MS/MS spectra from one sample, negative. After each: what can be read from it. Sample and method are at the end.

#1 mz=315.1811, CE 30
+++ (>25%): 59.014 [C2H3O2-] 87.009 [C3H3O3-] 315.184 [precursor]
++ (5-25%): 125.042 174.037 255.198 255.231
What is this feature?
Tentative composition C16H27O6-. The spectrum may be mixed. Observed at 10.9 min.

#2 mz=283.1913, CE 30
+++ (>25%): 57.034 [C3H5O-] 59.014 [C2H3O2-] 83.050 [C5H7O-] 97.066 [C6H9O-] 99.045 [C5H7O2-]
What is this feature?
Likely formula C16H28O4 ([M-H]-, ion C16H27O4-). The spectrum may be mixed. Observed at 10.9 min.

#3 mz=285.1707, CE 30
+++ (>25%): 59.014 [C2H3O2-] 87.009 [C3H3O3-] 267.163 267.198 285.173 [precursor]
Which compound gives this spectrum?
Tentative composition C15H25O5-. The spectrum may be mixed. Observed at 10.8 min.

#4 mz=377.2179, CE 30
+++ (>25%): 59.014 [C2H3O2-] 97.066 [C6H9O-] 99.046 [C5H7O2-] 339.151
What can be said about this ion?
Tentative composition C18H33O8-. The spectrum may be mixed. Observed at 10.9 min.

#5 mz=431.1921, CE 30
+++ (>25%): 59.014 [C2H3O2-] 87.009 [C3H3O3-]
++ (5-25%): 57.035 [C3H5O-] 92.023 99.046 [C5H7O2-] 150.975 207.840
Best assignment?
Tentative composition C20H31O10-. The spectrum may be mixed. Observed at 10.9 min.

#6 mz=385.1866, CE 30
+++ (>25%): 59.014 [C2H3O2-] 92.936 113.061 [C6H9O2-] 175.150 297.275
Annotation?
Tentative composition C19H29O8-. The spectrum may be mixed. Observed at 10.8 min.

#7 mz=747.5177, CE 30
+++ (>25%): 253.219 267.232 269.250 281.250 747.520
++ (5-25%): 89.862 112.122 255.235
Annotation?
Composition C40H76O10P-; not identified further. This scan alone may not settle the call. Observed at 10.9 min.

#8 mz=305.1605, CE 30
+++ (>25%): 59.014 [C2H3O2-] 141.018
++ (5-25%): 65.028 100.087 113.061 [C6H9O2-]
What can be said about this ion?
Tentative composition C14H25O7-. The spectrum may be mixed. Observed at 10.8 min.

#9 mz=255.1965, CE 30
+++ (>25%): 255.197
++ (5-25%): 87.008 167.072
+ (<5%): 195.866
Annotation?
Composition C15H27O3-; not identified further. The spectrum may be mixed. Observed at 10.9 min.

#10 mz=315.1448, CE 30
+++ (>25%): 59.014 [C2H3O2-] 87.009 [C3H3O3-] 315.144 [precursor]
++ (5-25%): 143.072 [C7H11O3-]
Identity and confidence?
Composition C15H23O7-; not identified further. This scan alone may not settle the call. Observed at 10.9 min.

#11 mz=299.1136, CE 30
+++ (>25%): 57.034 [C3H5O-] 59.014 [C2H3O2-] 76.890 79.884 87.009 [C3H3O3-] 217.003 239.040
Which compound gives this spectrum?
Tentative composition C14H19O7-. This scan alone may not settle the call. The spectrum may be mixed. Observed at 10.9 min.

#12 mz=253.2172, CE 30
+++ (>25%): 209.154 [C13H21O2- loss of C3H8] 253.217 [precursor]
++ (5-25%): 73.036 171.104
Which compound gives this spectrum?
Likely formula C16H30O2 ([M-H]-, ion C16H29O2-). The spectrum may be mixed. Observed at 10.9 min.

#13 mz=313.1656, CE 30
+++ (>25%): 59.014 [C2H3O2-] 87.009 [C3H3O3-] 91.022 313.166 [precursor]
++ (5-25%): 55.055 [C4H7-] 282.350
What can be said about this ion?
Tentative composition C16H25O6-. This scan alone may not settle the call. The spectrum may be mixed. Observed at 10.9 min.

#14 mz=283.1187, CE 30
+++ (>25%): 59.014 [C2H3O2-] 83.050 [C5H7O-] 97.066 [C6H9O-] 132.012 239.167 283.120 [precursor]
Which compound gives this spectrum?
Tentative composition C14H19O6-. This scan alone may not settle the call. The spectrum may be mixed. Observed at 10.9 min.

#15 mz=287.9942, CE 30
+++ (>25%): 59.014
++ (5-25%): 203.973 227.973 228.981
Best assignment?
Neutral losses: C2H4O2 to 227.973. Formula candidates: C8H8N3O5P2- 0.57. If right, neutral C8H9N3O5P2, [M-H]-. Under C8H8N3O5P2-: main product ions: 227.973 C6H4N3O3P2-, 203.973 C4H4N3O3P2-, 59.014 C2H3O2-. Observed at 10.9 min.

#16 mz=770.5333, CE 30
+++ (>25%): 281.249 [C18H33O2-]
++ (5-25%): 282.252 770.529 [precursor]
+ (<5%): 93.931 136.922 317.771 346.689 361.064 404.407 417.235
Annotation?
Tentative composition C42H77NO9P-. Observed at 10.9 min.

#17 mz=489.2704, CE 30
+++ (>25%): 59.014 [C2H3O2-] 87.009 [C3H3O3-] 112.987
++ (5-25%): 125.939 162.942
What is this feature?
Tentative composition C24H41O10-. This ion alone may not settle the call. The spectrum may be mixed. Observed at 10.9 min.

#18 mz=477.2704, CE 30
+++ (>25%): 57.035 [C3H5O-] 59.014 [C2H3O2-] 97.066 [C6H9O-]
++ (5-25%): 87.009 [C3H3O3-] 99.045 [C5H7O2-] 347.707
What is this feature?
Tentative composition C23H41O10-. This ion alone may not settle the call. The spectrum may be mixed. Observed at 10.9 min.

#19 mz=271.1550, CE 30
+++ (>25%): 59.014 [C2H3O2-] 87.009 [C3H3O3-] 213.153 271.155 [precursor]
Annotation?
Tentative composition C14H23O5-. The spectrum may be mixed. Observed at 10.8 min.

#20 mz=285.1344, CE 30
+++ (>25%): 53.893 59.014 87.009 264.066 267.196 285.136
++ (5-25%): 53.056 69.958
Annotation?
Tentative composition C14H21O6-. This scan alone may not settle the call. The spectrum may be mixed. Observed at 10.9 min.

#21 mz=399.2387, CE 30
+++ (>25%): 59.014 [C2H3O2-] 87.009 [C3H3O3-] 91.072 99.119 [C7H15-] 120.034 121.908 228.854
What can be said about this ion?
Tentative composition C21H35O7-. The spectrum may be mixed. Observed at 10.9 min.

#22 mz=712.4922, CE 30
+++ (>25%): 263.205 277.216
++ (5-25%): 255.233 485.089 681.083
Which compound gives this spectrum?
Composition C39H71NO8P-; not identified further. Observed at 10.9 min.

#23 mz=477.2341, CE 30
+++ (>25%): 59.014 [C2H3O2-]
++ (5-25%): 57.035 [C3H5O-] 97.066 [C6H9O-] 99.045 [C5H7O2-] 117.980 232.085 347.006
Best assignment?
Tentative composition C22H37O11-. The spectrum may be mixed. Observed at 10.9 min.

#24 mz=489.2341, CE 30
+++ (>25%): 57.035 [C3H5O-] 59.014 [C2H3O2-] 87.009 [C3H3O3-] 247.213 386.079
Best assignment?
Tentative composition C23H37O11-. The spectrum may be mixed. Observed at 10.9 min.

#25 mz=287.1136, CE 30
+++ (>25%): 59.014 [C2H3O2-]
++ (5-25%): 87.008 [C3H3O3-] 113.061 [C6H9O2-] 170.964 203.973 227.974 276.052 287.114 [precursor]
+ (<5%): 250.013
Annotation?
Tentative composition C13H19O7-. Observed at 10.9 min.

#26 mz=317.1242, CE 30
+++ (>25%): 59.014 [C2H3O2-] 87.009 [C3H3O3-] 99.045 [C5H7O2-]
++ (5-25%): 57.035 [C3H5O-] 113.061 [C6H9O2-] 145.050 [C6H9O4-] 206.251 257.138 310.950 315.092
What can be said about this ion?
Tentative composition C14H21O8-. The spectrum may be mixed. Observed at 10.9 min.

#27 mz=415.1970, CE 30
+++ (>25%): 59.014 [C2H3O2-] 87.009 [C3H3O3-]
++ (5-25%): 95.971 125.062 [C7H9O2-] 143.072 [C7H11O3-] 215.150 286.833
Identity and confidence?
Tentative composition C20H31O9-. The spectrum may be mixed. Observed at 10.9 min.

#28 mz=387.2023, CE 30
+++ (>25%): 59.014 [C2H3O2-] 387.207
++ (5-25%): 87.009 [C3H3O3-] 166.121 226.892
Identity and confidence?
Tentative composition C19H31O8-. The spectrum may be mixed. Observed at 10.9 min.

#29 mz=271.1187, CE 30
+++ (>25%): 57.035 [C3H5O-] 59.014 [C2H3O2-] 271.119 [precursor]
++ (5-25%): 87.009 [C3H3O3-] 129.055 [C6H9O3-] 169.054 205.958 227.131 262.312
What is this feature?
Composition C13H19O6-; not identified further. This scan alone may not settle the call. Observed at 10.9 min.

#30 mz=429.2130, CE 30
+++ (>25%): 59.014 [C2H3O2-] 277.093 [C11H17O8-]
++ (5-25%): 139.078
Best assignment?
Tentative composition C21H33O9-. This scan alone may not settle the call. The spectrum may be mixed. Observed at 10.8 min.

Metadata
Organism or sample type: Caenorhabditis elegans
MS platform: Thermo Orbitrap ID-X Tribrid
Study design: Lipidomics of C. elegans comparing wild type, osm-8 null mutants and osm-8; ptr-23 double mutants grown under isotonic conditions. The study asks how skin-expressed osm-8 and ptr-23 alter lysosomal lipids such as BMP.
Genotype: osm-8(dr170) mutant
Material: whole worms (day 1 adults)
Medium: NGM plates with OP50, 51 mM NaCl
Time: day 1 adult
Method: negative mode lipidomics, C18
Project: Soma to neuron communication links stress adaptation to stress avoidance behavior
